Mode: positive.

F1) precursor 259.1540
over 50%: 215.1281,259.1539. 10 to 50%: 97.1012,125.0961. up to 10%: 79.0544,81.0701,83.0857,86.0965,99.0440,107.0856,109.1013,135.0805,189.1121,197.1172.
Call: Tentatively 1,4,7-trioxacyclohexadecane-8,16-dione, O=C1CCCCCCCC(=O)OCCOCCO1 (C13H22O5, [M+H]+). Retention 2.9 min.
Peak assignments: 259.1539 precursor | 215.1281 C11H19O4+ (loss of C2H4O) | 197.1172 C11H17O3+ (loss of C2H6O2) | 125.0961 C8H13O+ | 107.0856 C8H11+ | 99.0440 C5H7O2+ | 97.1012 C7H13+ | 83.0857 C6H11+ | 81.0701 C6H9+ | 79.0544 C6H7+
Chance of each structure: 1,4,7-trioxacyclohexadecane-8,16-dione, O=C1CCCCCCCC(=O)OCCOCCO1 as [M+H]+, p=55% | 9-[2-(2-hydroxyethoxy)ethoxy]-9-oxononanoic acid, O=C(O)CCCCCCCC(=O)OCCOCCO as [M+H-H2O]+, p=5% | bis(2-hydroxyethyl) nonanedioate, O=C(CCCCCCCC(=O)OCCO)OCCO as [M+H-H2O]+, p=4% | not listed, p=36%

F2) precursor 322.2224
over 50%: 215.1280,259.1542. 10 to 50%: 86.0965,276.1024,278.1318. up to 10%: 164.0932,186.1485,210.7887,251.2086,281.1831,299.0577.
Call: Low-mass fragments fit 164.0932 C7H10N5+, 86.0965 C5H12N+. Possible markers: 86.0965 (leucine or isoleucine immonium). No confident formula. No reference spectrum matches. Retention 2.9 min.

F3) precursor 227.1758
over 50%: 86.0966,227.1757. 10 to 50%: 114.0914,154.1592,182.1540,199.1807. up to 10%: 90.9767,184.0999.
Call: Tentatively Cyclo(L-leucyl-leucyl), CC(C)CC1NC(=O)C(CC(C)C)NC1=O or a related isomer (C12H22N2O2, [M+H]+). Retention 3.0 min.
Peak assignments: 227.1757 precursor | 199.1807 C11H23N2O+ (loss of CO) | 182.1540 C11H20NO+ (loss of CH3NO) | 154.1592 C10H20N+ (loss of C2H3NO2) | 114.0914 C6H12NO+ | 86.0966 C5H12N+
Chance of each structure for C12H22N2O2 [M+H]+: Cyclo(L-leucyl-leucyl), CC(C)CC1NC(=O)C(CC(C)C)NC1=O, p=51% | Cyclo-(Leu-Ile), CCC(C)C1N=C(O)C(CC(C)C)N=C1O, p=4% | not listed, p=45%

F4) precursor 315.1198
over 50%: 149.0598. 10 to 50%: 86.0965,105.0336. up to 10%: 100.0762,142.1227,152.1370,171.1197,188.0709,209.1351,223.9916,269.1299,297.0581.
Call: Low-mass fragments fit 142.1227 C8H16NO+, 86.0965 C5H12N+. Formula candidates: C14H23N2O2S2+ (69% of fragment height); C13H19N2O7+ (65% of fragment height). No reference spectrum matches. Retention 3.0 min.

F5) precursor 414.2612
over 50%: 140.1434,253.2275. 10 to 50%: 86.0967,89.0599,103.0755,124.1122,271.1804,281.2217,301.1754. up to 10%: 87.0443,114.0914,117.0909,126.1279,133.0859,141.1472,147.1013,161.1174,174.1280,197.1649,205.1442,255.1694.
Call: Low-mass fragments fit 140.1434 C9H18N+, 126.1279 C8H16N+, 124.1122 C8H14N+, 103.0755 C5H11O2+, 89.0599 C4H9O2+, 86.0967 C5H12N+. Possible markers: 89.0599 (polyethylene glycol unit). Formula candidates: C20H36N3O6+ (97% of fragment height). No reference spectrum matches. Retention 3.0 min.

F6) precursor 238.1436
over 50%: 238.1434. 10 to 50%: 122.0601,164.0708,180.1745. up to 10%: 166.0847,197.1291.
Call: C13H20NO3+; most likely C13H19NO3 as [M+H]+. No structure assigned. Retention 3.0 min.
Peak assignments: 238.1434 precursor | 164.0708 C9H10NO2+ (loss of C4H10O) | 122.0601 C7H8NO+
Chance of each structure for C13H19NO3 [M+H]+: tert-butyl 4-acetyl-3,5-dimethyl-1H-pyrrole-2-carboxylate, CC(=O)c1c(C)[nH]c(C(=O)OC(C)(C)C)c1C, p=10% | not listed, p=90%

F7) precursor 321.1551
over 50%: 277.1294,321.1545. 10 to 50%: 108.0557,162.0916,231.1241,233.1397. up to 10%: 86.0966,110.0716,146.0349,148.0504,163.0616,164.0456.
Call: Low-mass fragments fit 108.0557 C5H6N3+, 86.0966 C5H12N+. Formula candidates: C15H21N4O4+ (100% of fragment height). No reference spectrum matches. Retention 3.0 min.

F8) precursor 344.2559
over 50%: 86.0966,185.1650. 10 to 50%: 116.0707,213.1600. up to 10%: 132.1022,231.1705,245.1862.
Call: Tentatively Val-Leu-Ile, CCC(C)C(NC(=O)C(CC(C)C)NC(=O)C(N)C(C)C)C(=O)O or a related isomer (C17H33N3O4, [M+H]+). Retention 3.0 min.
Peak assignments: 245.1862 C12H25N2O3+ (loss of C5H9NO) | 213.1600 C11H21N2O2+ | 185.1650 C10H21N2O+ | 116.0707 C5H10NO2+ | 86.0966 C5H12N+

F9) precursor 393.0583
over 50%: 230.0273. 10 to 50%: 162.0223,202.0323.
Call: Formula candidates: C17H17N2O5S2+ (100% of fragment height). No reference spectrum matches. Retention 3.0 min.

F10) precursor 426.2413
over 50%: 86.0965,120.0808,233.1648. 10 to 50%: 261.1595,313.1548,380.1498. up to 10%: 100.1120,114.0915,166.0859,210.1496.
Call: Tentatively Leu-Phe-Phe, CC(C)CC(N)C(=O)NC(Cc1ccccc1)C(=O)NC(Cc1ccccc1)C(=O)O or a related isomer (C24H31N3O4, [M+H]+). Retention 3.0 min.
Peak assignments: 313.1548 C18H21N2O3+ | 261.1595 C15H21N2O2+ | 233.1648 C14H21N2O+ | 210.1496 C12H20NO2+ | 166.0859 C9H12NO2+ | 120.0808 C8H10N+ | 114.0915 C6H12NO+ | 86.0965 C5H12N+
Chance of each structure for C24H31N3O4 [M+H]+: Phe-Leu-Phe, CC(C)CC(NC(=O)C(N)Cc1ccccc1)C(=O)NC(Cc1ccccc1)C(=O)O, p=25% | Leu-Phe-Phe, CC(C)CC(N)C(=O)NC(Cc1ccccc1)C(=O)NC(Cc1ccccc1)C(=O)O, p=14% | Phe-Phe-Leu, CC(C)CC(NC(=O)C(Cc1ccccc1)NC(=O)C(N)Cc1ccccc1)C(=O)O, p=4% | Phe-Ile-Phe, CCC(C)C(NC(=O)C(N)Cc1ccccc1)C(=O)NC(Cc1ccccc1)C(=O)O, p=3% | not listed, p=54%

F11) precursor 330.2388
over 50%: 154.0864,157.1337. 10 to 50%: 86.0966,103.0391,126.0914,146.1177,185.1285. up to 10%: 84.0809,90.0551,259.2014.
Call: C16H32N3O4+; most likely C16H31N3O4 as [M+H]+. No structure assigned. Retention 3.0 min.
Peak assignments: 185.1285 C9H17N2O2+ | 157.1337 C8H17N2O+ | 154.0864 C8H12NO2+ | 146.1177 C7H16NO2+ | 126.0914 C7H12NO+ | 103.0391 C4H7O3+ | 86.0966 C5H12N+ | 84.0809 C5H10N+

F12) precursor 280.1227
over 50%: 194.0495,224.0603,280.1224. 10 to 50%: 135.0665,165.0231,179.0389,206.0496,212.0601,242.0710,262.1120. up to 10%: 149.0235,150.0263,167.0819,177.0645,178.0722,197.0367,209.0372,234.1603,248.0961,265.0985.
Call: Best ion formula, uncertain: C12H18N5OS+. Retention 3.0 min.
Peak assignments: 280.1224 precursor | 262.1120 C12H16N5S+ (loss of H2O) | 248.0961 C11H14N5S+ (loss of CH4O) | 224.0603 C8H10N5OS+ (loss of C4H8) | 212.0601 C7H10N5OS+ (loss of C5H8) | 206.0496 C8H8N5S+ (loss of C4H10O) | 194.0495 C7H8N5S+ (loss of C5H10O) | 179.0389 C7H7N4S+ | 178.0722 C7H8N5O+ | 165.0231 C6H5N4S+ | 135.0665 C6H7N4+

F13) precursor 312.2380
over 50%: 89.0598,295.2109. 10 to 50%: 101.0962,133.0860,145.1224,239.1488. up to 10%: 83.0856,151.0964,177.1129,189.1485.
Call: [M+NH4]+ of C14H30O6, probably 2-[2-[2-[2-(2-butoxyethoxy)ethoxy]ethoxy]ethoxy]ethanol, CCCCOCCOCCOCCOCCOCCO. Likely class: Organooxygen compounds. Retention 3.0 min.
Peak assignments: 295.2109 C14H31O6+ (loss of NH3) | 239.1488 C10H23O6+ from *OCCOCCOCCOCCOCCO | 145.1224 C8H17O2+ from *CCOCCOCCCC | 133.0860 C6H13O3+ from *CCOCCOCCO | 101.0962 C6H13O+ from *CCOCCCC | 89.0598 C4H9O2+ from *CCOCCO | 83.0856 C6H11+
Chance of each structure for C14H30O6 [M+NH4]+: 2-[2-[2-[2-(2-butoxyethoxy)ethoxy]ethoxy]ethoxy]ethanol, CCCCOCCOCCOCCOCCOCCO, p=72% | not listed, p=28%

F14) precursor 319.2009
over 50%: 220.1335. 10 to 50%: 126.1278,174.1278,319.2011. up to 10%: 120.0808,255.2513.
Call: Best ion formula, uncertain: C18H27N2O3+. Retention 3.1 min.
Peak assignments: 319.2011 precursor | 220.1335 C13H18NO2+ (loss of C5H9NO) | 174.1278 C12H16N+ | 126.1278 C8H16N+ | 120.0808 C8H10N+

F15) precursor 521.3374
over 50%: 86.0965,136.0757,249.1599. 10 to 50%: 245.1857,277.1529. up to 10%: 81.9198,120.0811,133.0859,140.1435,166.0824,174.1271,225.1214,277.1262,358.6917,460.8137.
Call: Low-mass fragments fit 120.0811 C8H10N+, 86.0965 C5H12N+. Possible markers: 86.0965 (leucine or isoleucine immonium). No confident formula. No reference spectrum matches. Retention 3.1 min.

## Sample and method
Source: Amycolatopsis
Mass spectrometer: Q-Exactive
Preparation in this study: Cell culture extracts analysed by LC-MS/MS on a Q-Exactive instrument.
Study design: Non-targeted MS/MS profiling of extracts from Amycolatopsis cell cultures, with blank runs included.
This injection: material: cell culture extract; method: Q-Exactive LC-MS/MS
Data set: Amycolatopsis Extracts
MassIVE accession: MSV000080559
